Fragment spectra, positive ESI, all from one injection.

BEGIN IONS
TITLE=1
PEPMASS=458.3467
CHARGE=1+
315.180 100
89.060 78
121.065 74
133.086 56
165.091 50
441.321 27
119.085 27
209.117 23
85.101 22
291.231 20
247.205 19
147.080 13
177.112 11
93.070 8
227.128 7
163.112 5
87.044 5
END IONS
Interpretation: Tentatively CCCCCCCCCc1ccc(OCCOCCOCCOCCOCCO)cc1 or a related isomer (C25H44O6, [M+NH4]+). Elutes at 338 s.
Peaks: 85.101 = C6H13+ | 87.044 = C4H7O2+ | 93.070 = C7H9+ | 119.085 = C9H11+ | 121.065 = C8H9O+ | 147.080 = C10H11O+ | 163.112 = C11H15O+ | 165.091 = C10H13O2+ | 209.117 = C12H17O3+ | 227.128 = C12H19O4+ | 247.205 = C17H27O+ | 315.180 = C16H27O6+ | 441.321 = C25H45O6+ (loss of NH3)
Chance of each structure for C25H44O6 [M+NH4]+: 28% CCCCCCC(C)(C)c1ccc(OCCOCCOCCOCCOCCO)cc1 | 14% CCCCCCCCCc1ccc(OCCOCCOCCOCCOCCO)cc1 | 58% not listed

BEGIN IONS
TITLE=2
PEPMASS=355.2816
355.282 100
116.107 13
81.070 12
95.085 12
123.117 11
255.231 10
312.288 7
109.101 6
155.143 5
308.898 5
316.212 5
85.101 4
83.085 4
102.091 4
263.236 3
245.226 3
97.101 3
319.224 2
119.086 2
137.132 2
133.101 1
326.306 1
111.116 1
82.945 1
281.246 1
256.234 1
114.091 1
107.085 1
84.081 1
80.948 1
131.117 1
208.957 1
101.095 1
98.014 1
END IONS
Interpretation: Ion formula probably C21H39O4+. Elutes at 329 s.
Peaks: 81.070 = C6H9+ | 83.085 = C6H11+ | 85.101 = C6H13+ | 95.085 = C7H11+ | 97.101 = C7H13+ | 101.095 = C6H13O+ | 107.085 = C8H11+ | 109.101 = C8H13+ | 111.116 = C8H15+ | 119.086 = C9H11+ | 123.117 = C9H15+ | 133.101 = C10H13+ | 137.132 = C10H17+ | 155.143 = C10H19O+ | 245.226 = C18H29+ | 255.231 = C16H31O2+ | 263.236 = C18H31O+ (loss of C3H8O3) | 281.246 = C18H33O2+ (loss of C3H6O2) | 355.282 = C21H39O4+ (precursor)

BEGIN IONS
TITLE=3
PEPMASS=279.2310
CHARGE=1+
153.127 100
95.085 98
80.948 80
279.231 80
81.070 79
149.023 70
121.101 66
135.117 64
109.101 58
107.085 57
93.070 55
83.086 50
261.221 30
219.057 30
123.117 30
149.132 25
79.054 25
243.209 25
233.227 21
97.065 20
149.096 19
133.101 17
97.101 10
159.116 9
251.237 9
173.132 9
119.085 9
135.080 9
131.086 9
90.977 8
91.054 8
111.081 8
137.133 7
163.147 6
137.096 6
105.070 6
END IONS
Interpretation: A weak lead: FA 18:2;O, C18H32O3, [M+H-H2O]+. Elutes at 336 s.
Peaks: 79.054 = C6H7+ | 81.070 = C6H9+ | 83.086 = C6H11+ | 91.054 = C7H7+ | 93.070 = C7H9+ | 95.085 = C7H11+ | 97.065 = C6H9O+ | 97.101 = C7H13+ | 105.070 = C8H9+ | 107.085 = C8H11+ | 109.101 = C8H13+ | 111.081 = C7H11O+ | 119.085 = C9H11+ | 121.101 = C9H13+ | 123.117 = C9H15+ | 131.086 = C10H11+ | 133.101 = C10H13+ | 135.080 = C9H11O+ | 135.117 = C10H15+ | 137.096 = C9H13O+ | 137.133 = C10H17+ | 149.096 = C10H13O+ | 149.132 = C11H17+ | 153.127 = C10H17O+ | 163.147 = C12H19+ | 233.227 = C17H29+ (loss of CH2O2) | 243.209 = C18H27+ (loss of 2 H2O) | 251.237 = C17H31O+ (loss of CO) | 261.221 = C18H29O+ (loss of H2O) | 279.231 = C18H31O2+ (precursor)

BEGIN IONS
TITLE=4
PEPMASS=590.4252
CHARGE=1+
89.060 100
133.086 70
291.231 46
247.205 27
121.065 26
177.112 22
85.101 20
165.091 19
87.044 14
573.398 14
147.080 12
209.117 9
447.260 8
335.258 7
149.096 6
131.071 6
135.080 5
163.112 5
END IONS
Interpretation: Tentatively CCCCCCCCCc1ccc(OCCOCCOCCOCCOCCOCCOCCOCCO)cc1 or a related isomer (C31H56O9, [M+NH4]+). Class: Phenol ethers. Elutes at 336 s.
Peaks: 85.101 = C6H13+ | 87.044 = C4H7O2+ | 121.065 = C8H9O+ | 131.071 = C6H11O3+ | 135.080 = C9H11O+ | 147.080 = C10H11O+ | 149.096 = C10H13O+ | 163.112 = C11H15O+ | 165.091 = C10H13O2+ | 209.117 = C12H17O3+ | 247.205 = C17H27O+ | 291.231 = C19H31O2+ | 447.260 = C22H39O9+ | 573.398 = C31H57O9+ (loss of NH3)
Chance of each structure for C31H56O9 [M+NH4]+: 30% CCCCCCCCCc1ccc(OCCOCCOCCOCCOCCOCCOCCOCCO)cc1 | 20% CCCCCCC(C)(C)c1ccc(OCCOCCOCCOCCOCCOCCOCCOCCO)cc1 | 50% not listed

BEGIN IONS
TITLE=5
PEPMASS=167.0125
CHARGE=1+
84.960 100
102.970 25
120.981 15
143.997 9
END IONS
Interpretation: Reads as inorganic or metal-containing ion. Elutes at 323 s.

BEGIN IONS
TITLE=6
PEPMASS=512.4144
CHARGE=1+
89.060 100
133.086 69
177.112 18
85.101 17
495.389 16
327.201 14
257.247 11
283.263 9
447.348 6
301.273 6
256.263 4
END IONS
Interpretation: Tentatively Dodecylheptaglycol, CCCCCCCCCCCCOCCOCCOCCOCCOCCOCCOCCO or a related isomer (C26H54O8, [M+NH4]+). Elutes at 347 s.
Peaks: 85.101 = C6H13+ | 89.060 = C4H9O2+ | 133.086 = C6H13O3+ | 177.112 = C8H17O4+ | 256.263 = C16H34NO+ | 257.247 = C16H33O2+ | 327.201 = C14H31O8+ | 495.389 = C26H55O8+ (loss of NH3)
Chance of each structure for C26H54O8 [M+NH4]+: 69% Dodecylheptaglycol, CCCCCCCCCCCCOCCOCCOCCOCCOCCOCCOCCO | 31% not listed

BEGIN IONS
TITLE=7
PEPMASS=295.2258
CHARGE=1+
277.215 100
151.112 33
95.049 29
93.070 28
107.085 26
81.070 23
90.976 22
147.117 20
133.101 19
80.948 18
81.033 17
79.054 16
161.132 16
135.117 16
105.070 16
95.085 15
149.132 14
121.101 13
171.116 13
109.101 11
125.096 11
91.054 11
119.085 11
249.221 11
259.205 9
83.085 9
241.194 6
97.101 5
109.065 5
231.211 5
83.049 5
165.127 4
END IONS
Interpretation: A weak lead: FA 18:3;O, C18H30O3, [M+H]+. Elutes at 324 s.
Peaks: 79.054 = C6H7+ | 81.033 = C5H5O+ | 81.070 = C6H9+ | 83.049 = C5H7O+ | 83.085 = C6H11+ | 91.054 = C7H7+ | 93.070 = C7H9+ | 95.049 = C6H7O+ | 95.085 = C7H11+ | 97.101 = C7H13+ | 105.070 = C8H9+ | 107.085 = C8H11+ | 109.065 = C7H9O+ | 109.101 = C8H13+ | 119.085 = C9H11+ | 121.101 = C9H13+ | 125.096 = C8H13O+ | 133.101 = C10H13+ | 135.117 = C10H15+ | 147.117 = C11H15+ | 149.132 = C11H17+ | 151.112 = C10H15O+ | 161.132 = C12H17+ | 165.127 = C11H17O+ | 231.211 = C17H27+ (loss of CH2O2 + H2O) | 241.194 = C18H25+ (loss of 3 H2O) | 249.221 = C17H29O+ (loss of CH2O2) | 259.205 = C18H27O+ (loss of 2 H2O) | 277.215 = C18H29O2+ (loss of H2O)

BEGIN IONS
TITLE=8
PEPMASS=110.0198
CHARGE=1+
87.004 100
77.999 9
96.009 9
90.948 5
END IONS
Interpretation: Reads as magnesium adduct ion (MgC2H4N3O+). A better scan would help confirm this. Elutes at 350 s.

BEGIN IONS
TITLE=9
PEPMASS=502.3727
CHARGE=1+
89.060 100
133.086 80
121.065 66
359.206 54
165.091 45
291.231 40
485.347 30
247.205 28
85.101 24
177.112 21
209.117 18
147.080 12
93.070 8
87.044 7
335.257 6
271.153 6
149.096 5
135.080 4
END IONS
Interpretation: Tentatively CCCCCCCCCc1ccc(OCCOCCOCCOCCOCCOCCO)cc1 or a related isomer (C27H48O7, [M+NH4]+). Elutes at 337 s.
Peaks: 85.101 = C6H13+ | 87.044 = C4H7O2+ | 93.070 = C7H9+ | 121.065 = C8H9O+ | 135.080 = C9H11O+ | 147.080 = C10H11O+ | 149.096 = C10H13O+ | 165.091 = C10H13O2+ | 209.117 = C12H17O3+ | 247.205 = C17H27O+ | 271.153 = C14H23O5+ | 359.206 = C18H31O7+ | 485.347 = C27H49O7+ (loss of NH3)
Chance of each structure for C27H48O7 [M+NH4]+: 21% CCCCCCC(C)(C)c1ccc(OCCOCCOCCOCCOCCOCCO)cc1 | 14% CCCCCCCCCc1ccc(OCCOCCOCCOCCOCCOCCO)cc1 | 65% not listed

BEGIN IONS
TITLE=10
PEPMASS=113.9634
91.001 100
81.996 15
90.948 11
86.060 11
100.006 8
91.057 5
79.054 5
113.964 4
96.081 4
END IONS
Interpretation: Unassigned. Elutes at 326 s.

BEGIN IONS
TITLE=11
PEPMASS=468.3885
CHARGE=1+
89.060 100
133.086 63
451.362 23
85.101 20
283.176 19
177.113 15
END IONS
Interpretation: Ion C24H54NO7+, likely [M+NH4]+ of C24H50O7; structure open. Elutes at 348 s.
Peaks: 85.101 = C6H13+ | 283.176 = C12H27O7+ | 451.362 = C24H51O7+ (loss of NH3)
Chance of each structure for C24H50O7 [M+NH4]+: 38% Hexaethylene glycol monododecyl ether, CCCCCCCCCCCCOCCOCCOCCOCCOCCOCCO | 5% CCCCCCCCCCC(C)OCCOCCOCCOCCOCCOCCO (in silico) | 57% not listed

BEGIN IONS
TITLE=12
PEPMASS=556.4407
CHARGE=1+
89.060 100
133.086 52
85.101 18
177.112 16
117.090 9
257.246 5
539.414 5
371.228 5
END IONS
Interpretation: Tentatively Octaethylene glycol monododecyl ether, CCCCCCCCCCCCOCCOCCOCCOCCOCCOCCOCCOCCO or a related isomer (C28H58O9, [M+NH4]+). Class: Organooxygen compounds. Elutes at 346 s.
Peaks: 85.101 = C6H13+ | 89.060 = C4H9O2+ | 117.090 = C6H13O2+ | 133.086 = C6H13O3+ | 177.112 = C8H17O4+ | 257.246 = C16H33O2+ | 371.228 = C16H35O9+ | 539.414 = C28H59O9+ (loss of NH3)
Chance of each structure for C28H58O9 [M+NH4]+: 58% Octaethylene glycol monododecyl ether, CCCCCCCCCCCCOCCOCCOCCOCCOCCOCCOCCOCCO | 42% not listed

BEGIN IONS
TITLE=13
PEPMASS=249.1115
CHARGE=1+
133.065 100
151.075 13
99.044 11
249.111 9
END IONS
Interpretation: Ion C14H17O4+, likely [M+H]+ of C14H16O4; structure open. Elutes at 347 s.
Peaks: 99.044 = C5H7O2+ | 133.065 = C9H9O+ | 151.075 = C9H11O2+ (loss of C5H6O2) | 249.111 = C14H17O4+ (precursor)

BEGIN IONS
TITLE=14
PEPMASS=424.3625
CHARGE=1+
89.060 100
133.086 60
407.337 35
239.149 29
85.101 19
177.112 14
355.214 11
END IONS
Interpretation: Likely Laureth-5, CCCCCCCCCCCCOCCOCCOCCOCCOCCO or a close isomer (C22H46O6, [M+NH4]+). Elutes at 349 s.
Peaks: 85.101 = C6H13+ | 239.149 = C10H23O6+ | 407.337 = C22H47O6+ (loss of NH3)
Chance of each structure for C22H46O6 [M+NH4]+: 81% Laureth-5, CCCCCCCCCCCCOCCOCCOCCOCCOCCO | 19% not listed

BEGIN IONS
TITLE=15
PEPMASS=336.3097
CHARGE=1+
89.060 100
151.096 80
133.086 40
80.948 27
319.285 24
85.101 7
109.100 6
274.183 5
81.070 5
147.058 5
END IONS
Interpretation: Likely Triethylene Glycol Monododecyl Ether, CCCCCCCCCCCCOCCOCCOCCO or a close isomer (C18H38O4, [M+NH4]+). Class: Organooxygen compounds. Elutes at 351 s.
Peaks: 81.070 = C6H9+ | 85.101 = C6H13+ | 109.100 = C8H13+ | 151.096 = C6H15O4+
Chance of each structure for C18H38O4 [M+NH4]+: 71% Triethylene Glycol Monododecyl Ether, CCCCCCCCCCCCOCCOCCOCCO | 6% 2-[2-[2-(10-methylundecoxy)ethoxy]ethoxy]ethanol, CC(C)CCCCCCCCCOCCOCCOCCO | 5% 2-[2-[2-(3-methylundecoxy)ethoxy]ethoxy]ethanol, CCCCCCCCC(C)CCOCCOCCOCCO | 4% 2-[2-[2-(9-methylundecoxy)ethoxy]ethoxy]ethanol, CCC(C)CCCCCCCCOCCOCCOCCO | 3% 2-[2-[2-(5-methylundecoxy)ethoxy]ethoxy]ethanol, CCCCCCC(C)CCCCOCCOCCOCCO | 11% not listed

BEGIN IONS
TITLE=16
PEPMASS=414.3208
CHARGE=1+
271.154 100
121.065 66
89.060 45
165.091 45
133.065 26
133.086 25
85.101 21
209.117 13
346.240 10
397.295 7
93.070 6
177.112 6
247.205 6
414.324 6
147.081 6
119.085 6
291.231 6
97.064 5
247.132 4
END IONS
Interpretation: Ion C23H44NO5+, likely [M+NH4]+ of C23H40O5; structure open. Elutes at 338 s.
Peaks: 85.101 = C6H13+ | 93.070 = C7H9+ | 97.064 = C6H9O+ | 119.085 = C9H11+ | 121.065 = C8H9O+ | 133.065 = C9H9O+ | 147.081 = C10H11O+ | 165.091 = C10H13O2+ | 209.117 = C12H17O3+ | 271.154 = C14H23O5+ | 397.295 = C23H41O5+ (loss of NH3) | 414.324 = C23H44NO5+ (precursor)
Chance of each structure for C23H40O5 [M+NH4]+: 30% CCCCCCC(C)(C)c1ccc(OCCOCCOCCOCCO)cc1 | 70% not listed

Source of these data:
Species: Homo sapiens
MS platform: Q Exactive
Extract: methanol-water (1:1)
Method: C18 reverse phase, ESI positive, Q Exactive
Material: tooth powder
Clinical group: no disease reported
Project: phase2 1000 teeth
Accession: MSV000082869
